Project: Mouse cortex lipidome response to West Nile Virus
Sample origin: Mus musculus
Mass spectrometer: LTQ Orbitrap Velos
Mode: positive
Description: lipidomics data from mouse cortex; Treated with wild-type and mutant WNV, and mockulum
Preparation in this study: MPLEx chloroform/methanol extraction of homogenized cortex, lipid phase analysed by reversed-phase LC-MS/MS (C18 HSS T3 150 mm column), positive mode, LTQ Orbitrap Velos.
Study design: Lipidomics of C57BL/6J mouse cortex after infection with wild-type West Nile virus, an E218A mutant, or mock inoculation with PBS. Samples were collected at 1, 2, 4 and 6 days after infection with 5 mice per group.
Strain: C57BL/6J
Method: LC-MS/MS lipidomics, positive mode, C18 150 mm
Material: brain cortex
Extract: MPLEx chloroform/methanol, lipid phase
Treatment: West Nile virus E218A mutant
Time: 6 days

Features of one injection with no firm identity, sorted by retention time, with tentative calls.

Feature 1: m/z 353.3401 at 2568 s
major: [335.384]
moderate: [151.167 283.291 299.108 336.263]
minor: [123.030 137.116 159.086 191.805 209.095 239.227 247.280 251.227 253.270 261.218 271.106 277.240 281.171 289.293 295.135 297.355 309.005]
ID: Composition C23H45O2+; not identified further. A better scan would help confirm this.

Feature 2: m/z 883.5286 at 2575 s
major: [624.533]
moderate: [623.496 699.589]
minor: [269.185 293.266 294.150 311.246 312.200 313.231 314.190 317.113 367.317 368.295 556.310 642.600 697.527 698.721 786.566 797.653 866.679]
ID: A weak lead: PI 38:6, C47H79O13P, [M+H]+. A better scan would help confirm this.
Annotated peaks: 699.589 = C45H79O5+

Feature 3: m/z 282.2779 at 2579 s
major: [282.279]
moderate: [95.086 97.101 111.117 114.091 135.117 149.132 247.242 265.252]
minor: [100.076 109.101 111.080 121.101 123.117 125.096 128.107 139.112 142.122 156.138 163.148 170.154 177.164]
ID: A weak lead: FA 18:1 amide, C18H35NO, [M+H]+.
Annotated peaks: 95.086 = C7H11+ | 97.101 = C7H13+ | 100.076 = C5H10NO+ | 109.101 = C8H13+ | 111.080 = C7H11O+ | 111.117 = C8H15+ | 114.091 = C6H12NO+ | 121.101 = C9H13+ | 123.117 = C9H15+ | 125.096 = C8H13O+ | 128.107 = C7H14NO+ | 135.117 = C10H15+ | 139.112 = C9H15O+ | 142.122 = C8H16NO+ | 149.132 = C11H17+ | 156.138 = C9H18NO+ | 170.154 = C10H20NO+ | 247.242 = C18H31+ | 265.252 = C18H33O+ | 282.279 = precursor

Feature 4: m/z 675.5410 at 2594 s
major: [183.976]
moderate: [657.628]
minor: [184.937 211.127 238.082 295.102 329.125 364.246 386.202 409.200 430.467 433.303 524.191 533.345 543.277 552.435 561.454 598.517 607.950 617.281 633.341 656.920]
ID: Ion formula probably C37H76N2O6P+.

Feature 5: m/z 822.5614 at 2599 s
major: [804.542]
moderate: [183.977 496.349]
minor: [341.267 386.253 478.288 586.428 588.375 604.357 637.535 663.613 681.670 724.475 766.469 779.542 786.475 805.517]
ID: Ion formula probably C46H81NO9P+. A better scan would help confirm this.

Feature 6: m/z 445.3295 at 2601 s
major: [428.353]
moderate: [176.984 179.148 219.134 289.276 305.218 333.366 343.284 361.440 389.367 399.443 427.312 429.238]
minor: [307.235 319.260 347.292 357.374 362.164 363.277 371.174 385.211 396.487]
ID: Ion formula probably C28H45O4+. A better scan would help confirm this. Some main peaks are unassigned, so the spectrum may be mixed.

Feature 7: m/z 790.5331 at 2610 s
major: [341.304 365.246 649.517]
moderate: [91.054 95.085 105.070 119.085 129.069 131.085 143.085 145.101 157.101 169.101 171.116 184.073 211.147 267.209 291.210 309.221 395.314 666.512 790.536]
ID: Ion formula probably C45H77NO8P+.
Annotated peaks: 91.054 = C7H7+ | 95.085 = C7H11+ | 105.070 = C8H9+ | 119.085 = C9H11+ | 129.069 = C10H9+ | 131.085 = C10H11+ | 143.085 = C11H11+ | 145.101 = C11H13+ | 157.101 = C12H13+ | 169.101 = C13H13+ | 171.116 = C13H15+ | 184.073 = C5H15NO4P+ | 211.147 = C16H19+ | 267.209 = C20H27+ | 291.210 = C22H27+ | 309.221 = C22H29O+ | 341.304 = C21H41O3+ | 365.246 = C25H33O2+ | 395.314 = C24H43O4+ | 649.517 = C43H69O4+ | 666.512 = C43H71O3P+• | 790.536 = precursor

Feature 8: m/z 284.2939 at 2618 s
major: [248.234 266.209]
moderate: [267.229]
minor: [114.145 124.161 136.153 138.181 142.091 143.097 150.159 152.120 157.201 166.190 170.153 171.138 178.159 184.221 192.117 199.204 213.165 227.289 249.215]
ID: Ion formula probably C18H38NO+. Some main peaks are unassigned, so the spectrum may be mixed.

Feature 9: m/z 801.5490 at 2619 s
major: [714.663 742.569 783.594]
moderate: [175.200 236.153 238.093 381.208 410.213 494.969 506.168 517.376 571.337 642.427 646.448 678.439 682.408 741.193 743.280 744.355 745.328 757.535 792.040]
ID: Ion formula probably C48H73N4O6+. Another ion of the same compound would help confirm this. Some main peaks are unassigned, so the spectrum may be mixed.

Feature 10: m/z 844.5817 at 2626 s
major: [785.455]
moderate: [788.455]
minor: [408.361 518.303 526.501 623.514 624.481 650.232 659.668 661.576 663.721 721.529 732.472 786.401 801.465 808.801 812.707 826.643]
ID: Ion formula probably C49H83NO8P+. Some main peaks are unassigned, so the spectrum may be mixed.

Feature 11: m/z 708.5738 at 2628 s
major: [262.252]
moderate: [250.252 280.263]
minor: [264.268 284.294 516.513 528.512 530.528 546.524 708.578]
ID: Likely the lipid HexCer 36:2;O2 (C42H79NO8, [M+H-H2O]+).
Annotated peaks: 250.252 = C17H32N+ | 262.252 = C18H32N+ | 264.268 = C18H34N+ | 280.263 = C18H34NO+ | 708.578 = precursor

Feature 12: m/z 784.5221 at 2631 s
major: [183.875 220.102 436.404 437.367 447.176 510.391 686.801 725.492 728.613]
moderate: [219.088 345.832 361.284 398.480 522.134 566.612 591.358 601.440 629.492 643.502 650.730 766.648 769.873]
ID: Ion formula probably C48H70N3O6+. Another ion of the same compound would help confirm this.

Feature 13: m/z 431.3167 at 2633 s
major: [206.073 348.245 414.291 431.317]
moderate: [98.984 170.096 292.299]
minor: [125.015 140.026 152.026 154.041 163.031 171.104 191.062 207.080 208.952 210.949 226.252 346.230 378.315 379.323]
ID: Losses from the precursor: NH3 to 414.291. By mass alone: 170.096 C12H12N+. Tentative formulas, best first: C27H44ClN2+ (85% of fragment height). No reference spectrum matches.

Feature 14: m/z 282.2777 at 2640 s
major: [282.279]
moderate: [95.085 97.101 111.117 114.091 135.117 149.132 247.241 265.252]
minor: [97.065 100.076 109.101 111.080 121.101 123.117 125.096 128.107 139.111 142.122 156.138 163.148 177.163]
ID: A weak lead: FA 18:1 amide, C18H35NO, [M+H]+.
Annotated peaks: 95.085 = C7H11+ | 97.065 = C6H9O+ | 97.101 = C7H13+ | 100.076 = C5H10NO+ | 109.101 = C8H13+ | 111.080 = C7H11O+ | 111.117 = C8H15+ | 114.091 = C6H12NO+ | 121.101 = C9H13+ | 123.117 = C9H15+ | 125.096 = C8H13O+ | 128.107 = C7H14NO+ | 135.117 = C10H15+ | 139.111 = C9H15O+ | 142.122 = C8H16NO+ | 149.132 = C11H17+ | 156.138 = C9H18NO+ | 247.241 = C18H31+ | 265.252 = C18H33O+ | 282.279 = precursor

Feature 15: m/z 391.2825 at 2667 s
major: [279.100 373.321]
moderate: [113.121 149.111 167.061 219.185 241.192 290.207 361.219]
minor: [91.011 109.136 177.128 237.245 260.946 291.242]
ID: Ion formula probably C24H39O4+. A better scan would help confirm this. Some main peaks are unassigned, so the spectrum may be mixed.
